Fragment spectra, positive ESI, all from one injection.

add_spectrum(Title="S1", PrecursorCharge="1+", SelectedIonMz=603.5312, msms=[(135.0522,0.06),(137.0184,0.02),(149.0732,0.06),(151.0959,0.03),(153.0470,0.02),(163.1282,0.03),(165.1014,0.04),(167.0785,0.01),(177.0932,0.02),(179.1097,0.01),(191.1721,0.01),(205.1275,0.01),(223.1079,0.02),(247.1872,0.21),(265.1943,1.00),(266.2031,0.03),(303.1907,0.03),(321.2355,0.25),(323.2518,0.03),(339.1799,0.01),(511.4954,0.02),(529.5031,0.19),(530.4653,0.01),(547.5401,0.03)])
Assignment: C39H71O4+; most likely C39H72O5 as [M+H-H2O]+. No structure assigned. A better scan would help confirm this. Retention time: 55.8 min.
Peak assignments: 265.1943 C20H25+

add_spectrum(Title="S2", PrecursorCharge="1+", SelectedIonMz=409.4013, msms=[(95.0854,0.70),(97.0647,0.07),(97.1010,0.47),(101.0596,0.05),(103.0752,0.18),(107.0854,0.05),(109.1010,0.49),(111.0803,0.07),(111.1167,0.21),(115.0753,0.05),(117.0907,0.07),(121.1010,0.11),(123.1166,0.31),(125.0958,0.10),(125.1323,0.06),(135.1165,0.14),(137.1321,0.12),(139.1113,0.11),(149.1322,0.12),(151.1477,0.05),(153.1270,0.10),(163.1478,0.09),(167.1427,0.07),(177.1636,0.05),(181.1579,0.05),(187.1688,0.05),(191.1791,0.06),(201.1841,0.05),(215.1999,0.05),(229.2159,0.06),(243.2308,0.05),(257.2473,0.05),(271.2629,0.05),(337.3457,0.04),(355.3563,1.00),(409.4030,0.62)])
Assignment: Tentative formulas, best first: C27H53O2+ 0.82. The first would be C27H52O2 as [M+H]+. Under C27H53O2+: fragments: 355.3563 C23H47O2+, 337.3457 C23H45O+, 271.2629 C17H35O2+, 257.2473 C16H33O2+, 243.2308 C15H31O2+, 229.2159 C14H29O2+, 215.1999 C13H27O2+, 201.1841 C12H25O2+, 191.1791 C14H23+, 187.1688 C11H23O2+, 181.1579 C12H21O+, 177.1636 C13H21+, 167.1427 C11H19O+, 163.1478 C12H19+, 153.1270 C10H17O+, 151.1477 C11H19+, 149.1322 C11H17+, 139.1113 C9H15O+, 137.1321 C10H17+, 135.1165 C10H15+, 125.1323 C9H17+, 125.0958 C8H13O+, 123.1166 C9H15+, 121.1010 C9H13+, 117.0907 C6H13O2+, 115.0753 C6H11O2+, 111.1167 C8H15+, 111.0803 C7H11O+, 109.1010 C8H13+, 107.0854 C8H11+, 103.0752 C5H11O2+, 101.0596 C5H9O2+, 97.1010 C7H13+, 97.0647 C6H9O+, 95.0854 C7H11+. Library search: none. Retention time: 55.8 min.

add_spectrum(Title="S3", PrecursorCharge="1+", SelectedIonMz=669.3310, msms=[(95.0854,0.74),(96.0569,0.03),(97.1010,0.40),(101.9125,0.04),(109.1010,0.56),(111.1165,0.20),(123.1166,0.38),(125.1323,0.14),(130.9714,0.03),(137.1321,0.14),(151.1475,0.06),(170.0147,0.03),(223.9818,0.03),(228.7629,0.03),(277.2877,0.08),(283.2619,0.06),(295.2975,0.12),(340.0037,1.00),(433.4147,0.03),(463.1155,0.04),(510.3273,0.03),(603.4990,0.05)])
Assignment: Low-mass fragments fit 151.1475 C11H19+, 137.1321 C10H17+, 125.1323 C9H17+, 123.1166 C9H15+, 111.1165 C8H15+, 109.1010 C8H13+, 97.1010 C7H13+, 95.0854 C7H11+. Formula: undetermined. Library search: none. Retention time: 55.9 min.

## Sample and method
Organism: Mus musculus
Acquired on: LTQ Orbitrap Velos
Study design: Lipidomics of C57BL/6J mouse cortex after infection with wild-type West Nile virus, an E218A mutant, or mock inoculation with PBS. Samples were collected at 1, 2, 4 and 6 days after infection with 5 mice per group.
Run details: strain: C57BL/6J; method: LC-MS/MS lipidomics, positive mode, C18 150 mm; material: brain cortex; time: 6 days; extract: MPLEx chloroform/methanol, lipid phase; treatment: wild-type West Nile virus
Title: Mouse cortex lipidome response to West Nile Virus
Tags: omics, lipidomics, WNV
